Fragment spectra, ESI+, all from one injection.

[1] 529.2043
55.054[4][C4H7+ from *C(C)=CC] 83.049[44][C5H7O+ from *C(=O)C(C)=CC]
171.101[3] 193.083[100][C9H14NaO3+]
239.089[2] 291.123[11][C16H19O5+ from *C(C)C(OC(=O)C(C)=CC)c1cc(OC)c2c(c1)OCO2]
429.152[31] 529.203[7][C26H34NaO10+ (precursor)]
Best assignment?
Likely Neohelmanthicin A, CC=C(C)C(=O)OC(c1cc(OC)c2c(c1)OCO2)C(C)OC(=O)C(C)(O)C(C)OC(=O)C(C)=CC (C26H34O10, [M+Na]+). Retention 203 s.
Possible structures for C26H34O10 [M+Na]+ (probability): 0.73 Neohelmanthicin A, CC=C(C)C(=O)OC(c1cc(OC)c2c(c1)OCO2)C(C)OC(=O)C(C)(O)C(C)OC(=O)C(C)=CC | 0.03 CC=C(C)C(=O)OC(c1cc(OC)c2c(c1)OCO2)C(C)OC(=O)C(C)(OC(=O)C(C)=CC)C(C)O | 0.24 other

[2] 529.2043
55.054[6][C4H7+ from *C(C)=CC] 83.049[58][C5H7O+ from *C(=O)C(C)=CC]
171.102[4][C9H15O3+ from *C(C)(O)C(C)OC(=O)C(C)=CC] 193.083[100][C9H14NaO3+]
193.153[3] 194.087[4]
209.081[2] 239.088[6][C10H16NaO5+]
247.131[2] 291.123[13][C16H19O5+ from *C(C)C(OC(=O)C(C)=CC)c1cc(OC)c2c(c1)OCO2]
429.152[40] 529.204[10][C26H34NaO10+ (precursor)]
Best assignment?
Likely Neohelmanthicin A, CC=C(C)C(=O)OC(c1cc(OC)c2c(c1)OCO2)C(C)OC(=O)C(C)(O)C(C)OC(=O)C(C)=CC (C26H34O10, [M+Na]+). Retention 199 s.
Possible structures for C26H34O10 [M+Na]+ (probability): 0.73 Neohelmanthicin A, CC=C(C)C(=O)OC(c1cc(OC)c2c(c1)OCO2)C(C)OC(=O)C(C)(O)C(C)OC(=O)C(C)=CC | 0.03 CC=C(C)C(=O)OC(c1cc(OC)c2c(c1)OCO2)C(C)OC(=O)C(C)(OC(=O)C(C)=CC)C(C)O | 0.24 other

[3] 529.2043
55.054[51][C4H7+] 55.082[2]
83.049[100][C5H7O+] 83.093[4]
193.083[11][C9H14NaO3+] 209.080[4]
What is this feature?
Tentatively Neohelmanthicin A, CC=C(C)C(=O)OC(c1cc(OC)c2c(c1)OCO2)C(C)OC(=O)C(C)(O)C(C)OC(=O)C(C)=CC (C26H34O10, [M+Na]+). Retention 199 s.
Possible structures for C26H34O10 [M+Na]+ (probability): 0.60 Neohelmanthicin A, CC=C(C)C(=O)OC(c1cc(OC)c2c(c1)OCO2)C(C)OC(=O)C(C)(O)C(C)OC(=O)C(C)=CC | 0.40 other

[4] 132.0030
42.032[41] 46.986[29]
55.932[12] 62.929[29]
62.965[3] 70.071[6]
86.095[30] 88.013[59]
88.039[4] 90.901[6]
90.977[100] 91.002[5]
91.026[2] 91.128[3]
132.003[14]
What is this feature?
Reads as salt cluster ion (C3H4NO2Na2+). This scan alone may not settle the call. Retention 195 s.

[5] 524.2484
55.054[16][C4H7+] 83.049[100][C5H7O+]
83.093[2] 84.052[7]
171.101[35][C9H15O3+] 172.102[3]
190.090[3] 191.069[2]
199.097[6][C10H15O4+] 209.081[7][C11H13O4+]
261.110[3] 263.086[3]
289.105[2] 307.115[3]
389.160[3] 407.169[5][C21H27O8+]
Which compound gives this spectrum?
[M+NH4]+ of C26H34O10; a weak lead is Neohelmanthicin A, CC=C(C)C(=O)OC(c1cc(OC)c2c(c1)OCO2)C(C)OC(=O)C(C)(O)C(C)OC(=O)C(C)=CC or something close to it. Retention 203 s.
Possible structures for C26H34O10 [M+NH4]+ (probability): 0.42 Neohelmanthicin A, CC=C(C)C(=O)OC(c1cc(OC)c2c(c1)OCO2)C(C)OC(=O)C(C)(O)C(C)OC(=O)C(C)=CC | 0.58 other

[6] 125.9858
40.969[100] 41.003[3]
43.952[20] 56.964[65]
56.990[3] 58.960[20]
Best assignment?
Reads as inorganic or metal-containing ion. Retention 204 s.

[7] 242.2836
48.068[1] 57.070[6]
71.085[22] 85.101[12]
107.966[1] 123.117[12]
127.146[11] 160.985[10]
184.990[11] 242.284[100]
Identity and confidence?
The ion is C16H36N+. Retention 192 s.

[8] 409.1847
57.070[69][C4H9+] 83.049[14][C5H7O+]
85.065[37][C5H9O+] 106.040[4]
147.081[3] 165.053[4]
171.103[7] 173.117[100][C9H17O3+]
173.182[3] 186.221[55]
187.224[6] 191.068[5][C11H11O3+]
201.113[30][C10H17O4+] 209.081[9][C11H13O4+]
210.083[3] 233.118[10][C14H17O3+]
247.097[12][C14H15O4+] 261.115[4]
279.123[8][C15H19O5+] 289.108[4]
391.176[20][C21H27O7+ (H2O lost)] 409.179[7]
What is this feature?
Best ion formula, uncertain: C21H29O8+. Retention 204 s.

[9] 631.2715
43.017[44][C2H3O+] 57.068[33]
143.084[100] 143.146[4]
145.065[21][C10H9O+] 170.074[15]
171.075[46] 171.139[3]
178.891[20] 199.077[10]
203.106[45][C13H15O2+] 205.762[7]
215.106[3] 231.101[45][C14H15O3+]
255.098[21][C14H16NaO3+] 255.149[3]
277.107[16][C15H17O5+] 303.716[11]
339.156[7] 339.169[7]
388.281[8] 579.995[4]
Which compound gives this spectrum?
Best ion formula, uncertain: C31H44NaO12+. This scan alone may not settle the call. Retention 195 s.

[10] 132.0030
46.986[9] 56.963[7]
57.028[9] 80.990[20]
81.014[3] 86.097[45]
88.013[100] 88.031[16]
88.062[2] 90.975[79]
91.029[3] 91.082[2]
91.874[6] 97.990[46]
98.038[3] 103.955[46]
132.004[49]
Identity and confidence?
Reads as salt cluster ion (C3H4NO2Na2+). This scan alone may not settle the call. Retention 192 s.

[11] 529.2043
55.053[1] 83.049[9][C5H7O+ from *C(=O)C(C)=CC]
193.083[27][C9H14NaO3+] 193.153[1]
194.088[1] 215.066[1]
239.087[1][C10H16NaO5+] 250.111[1]
291.123[11][C16H19O5+ from *C(C)C(OC(=O)C(C)=CC)c1cc(OC)c2c(c1)OCO2] 365.126[1]
429.151[11] 430.155[1]
468.505[1] 529.205[100][C26H34NaO10+ (precursor)]
Which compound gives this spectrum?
Likely Neohelmanthicin A, CC=C(C)C(=O)OC(c1cc(OC)c2c(c1)OCO2)C(C)OC(=O)C(C)(O)C(C)OC(=O)C(C)=CC (C26H34O10, [M+Na]+). Retention 198 s.
Possible structures for C26H34O10 [M+Na]+ (probability): 0.73 Neohelmanthicin A, CC=C(C)C(=O)OC(c1cc(OC)c2c(c1)OCO2)C(C)OC(=O)C(C)(O)C(C)OC(=O)C(C)=CC | 0.03 CC=C(C)C(=O)OC(c1cc(OC)c2c(c1)OCO2)C(C)OC(=O)C(C)(OC(=O)C(C)=CC)C(C)O | 0.24 other

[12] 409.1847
41.038[13][C3H5+] 56.056[2]
57.069[100][C4H9+] 83.048[3]
84.051[2] 85.064[7][C5H9O+]
88.952[3] 118.040[3]
121.064[3] 130.158[10]
133.064[5][C9H9O+] 137.059[9][C8H9O2+]
149.057[3] 151.073[3]
186.221[20] 187.217[2]
201.111[4]
What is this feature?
Best ion formula, uncertain: C21H29O8+. Retention 204 s.

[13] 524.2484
55.054[5][C4H7+] 83.048[60][C5H7O+]
84.053[2] 171.101[58][C9H15O3+]
173.118[3] 199.096[17][C10H15O4+]
209.082[4] 261.112[3]
279.122[11][C15H19O5+] 307.114[3]
407.170[100][C21H27O8+] 408.175[5]
What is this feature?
Tentatively Neohelmanthicin A, CC=C(C)C(=O)OC(c1cc(OC)c2c(c1)OCO2)C(C)OC(=O)C(C)(O)C(C)OC(=O)C(C)=CC (C26H34O10, [M+NH4]+). Likely class: Benzodioxoles. Retention 203 s.
Possible structures for C26H34O10 [M+NH4]+ (probability): 0.53 Neohelmanthicin A, CC=C(C)C(=O)OC(c1cc(OC)c2c(c1)OCO2)C(C)OC(=O)C(C)(O)C(C)OC(=O)C(C)=CC | 0.04 CC=C(C)C(=O)OC(c1cc(OC)c2c(c1)OCO2)C(C)OC(=O)C(C)(OC(=O)C(C)=CC)C(C)O | 0.43 other

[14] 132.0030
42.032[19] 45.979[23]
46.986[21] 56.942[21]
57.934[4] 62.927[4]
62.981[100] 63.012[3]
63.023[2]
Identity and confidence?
Reads as inorganic or metal-containing ion. Retention 191 s.

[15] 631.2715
43.017[38][C2H3O+] 55.052[17]
57.068[38] 83.049[10][C5H7O+]
128.059[13] 143.085[14][C11H11+]
175.114[32] 185.094[17][C11H14NaO+]
189.092[31][C12H13O2+] 189.126[17][C13H17O+]
203.105[11][C13H15O2+] 213.091[17][C14H13O2+]
231.102[100][C14H15O3+] 231.162[4]
233.117[4][C14H17O3+] 277.106[32][C15H17O5+]
281.074[3] 281.113[11][C16H18NaO3+]
301.183[6] 303.124[31]
369.129[14][C19H22NaO6+] 618.318[18]
Annotation?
Best ion formula, uncertain: C31H44NaO12+. This scan alone may not settle the call. Retention 193 s.

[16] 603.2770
40.999[4][H2NaO+] 83.050[4]
147.081[4][C10H11O+] 189.091[8][C12H13O2+]
215.104[6][C12H16NaO2+] 255.098[7][C14H16NaO3+]
256.107[4] 277.109[8]
299.089[9] 317.098[10][C15H18NaO6+]
337.177[7] 355.188[13]
377.193[8] 399.142[4][C20H24NaO7+]
399.213[15] 421.223[4][C23H33O7+]
422.228[4] 443.205[42]
444.207[6] 503.223[19]
543.254[42][C28H40NaO9+ (C2H4O2 lost)] 603.276[100][C30H44NaO11+ (precursor)]
Identity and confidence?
Tentatively CC=C(C)C(=O)OC1C(C)=C2C(C1OC(=O)CCCCCCC)C(C)(OC(C)=O)CC(O)C1(O)C2OC(=O)C1(C)O (C30H44O11, [M+Na]+). Retention 204 s.
Possible structures for C30H44O11 [M+Na]+ (probability): 0.57 CC=C(C)C(=O)OC1C(C)=C2C(C1OC(=O)CCCCCCC)C(C)(OC(C)=O)CC(O)C1(O)C2OC(=O)C1(C)O | 0.07 CC=C(C)C(=O)OC1C(C)=C2C(C1OC(=O)CCCCCCC)C(C)(OC(C)=O)CC1OC(=O)C(C)(O)C1(O)C2O | 0.36 other

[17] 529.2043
55.053[1] 83.049[8][C5H7O+ from *C(=O)C(C)=CC]
193.083[27][C9H14NaO3+] 193.153[1]
194.086[1] 239.090[1]
291.122[11][C16H19O5+ from *C(C)C(OC(=O)C(C)=CC)c1cc(OC)c2c(c1)OCO2] 292.126[1]
429.152[10] 529.204[100][C26H34NaO10+ (precursor)]
Best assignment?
Likely Neohelmanthicin A, CC=C(C)C(=O)OC(c1cc(OC)c2c(c1)OCO2)C(C)OC(=O)C(C)(O)C(C)OC(=O)C(C)=CC (C26H34O10, [M+Na]+). Retention 202 s.
Possible structures for C26H34O10 [M+Na]+ (probability): 0.73 Neohelmanthicin A, CC=C(C)C(=O)OC(c1cc(OC)c2c(c1)OCO2)C(C)OC(=O)C(C)(O)C(C)OC(=O)C(C)=CC | 0.03 CC=C(C)C(=O)OC(c1cc(OC)c2c(c1)OCO2)C(C)OC(=O)C(C)(OC(=O)C(C)=CC)C(C)O | 0.24 other

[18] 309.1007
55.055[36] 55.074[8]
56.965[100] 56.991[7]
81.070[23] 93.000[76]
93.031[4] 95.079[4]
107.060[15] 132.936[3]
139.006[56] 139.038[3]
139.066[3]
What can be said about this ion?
By mass alone: 107.060 C6H7N2+, 81.070 C6H9+, 55.055 C4H7+. No formula scored well. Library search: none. Retention 202 s.

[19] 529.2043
55.054[6][C4H7+ from *C(C)=CC] 83.049[64][C5H7O+ from *C(=O)C(C)=CC]
193.083[100][C9H14NaO3+] 239.088[5][C10H16NaO5+]
291.122[11][C16H19O5+ from *C(C)C(OC(=O)C(C)=CC)c1cc(OC)c2c(c1)OCO2] 429.152[30]
430.155[2] 529.204[9][C26H34NaO10+ (precursor)]
Annotation?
Likely Neohelmanthicin A, CC=C(C)C(=O)OC(c1cc(OC)c2c(c1)OCO2)C(C)OC(=O)C(C)(O)C(C)OC(=O)C(C)=CC (C26H34O10, [M+Na]+). Retention 200 s.
Possible structures for C26H34O10 [M+Na]+ (probability): 0.73 Neohelmanthicin A, CC=C(C)C(=O)OC(c1cc(OC)c2c(c1)OCO2)C(C)OC(=O)C(C)(O)C(C)OC(=O)C(C)=CC | 0.03 CC=C(C)C(=O)OC(c1cc(OC)c2c(c1)OCO2)C(C)OC(=O)C(C)(OC(=O)C(C)=CC)C(C)O | 0.24 other

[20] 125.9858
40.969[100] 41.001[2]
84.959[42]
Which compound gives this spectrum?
Reads as inorganic or metal-containing ion. This scan alone may not settle the call. Retention 193 s.

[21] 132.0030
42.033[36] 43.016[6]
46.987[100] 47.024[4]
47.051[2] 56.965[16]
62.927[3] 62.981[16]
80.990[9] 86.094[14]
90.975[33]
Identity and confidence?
Reads as inorganic or metal-containing ion. Retention 193 s.

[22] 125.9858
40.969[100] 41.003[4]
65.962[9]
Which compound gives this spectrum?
Reads as inorganic or metal-containing ion. This scan alone may not settle the call. Retention 191 s.

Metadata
Organism: Thapsia garganica
Preparation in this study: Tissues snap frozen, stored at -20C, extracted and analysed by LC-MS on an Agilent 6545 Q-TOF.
Dataset: Thapsia Chemical Defense
Accession: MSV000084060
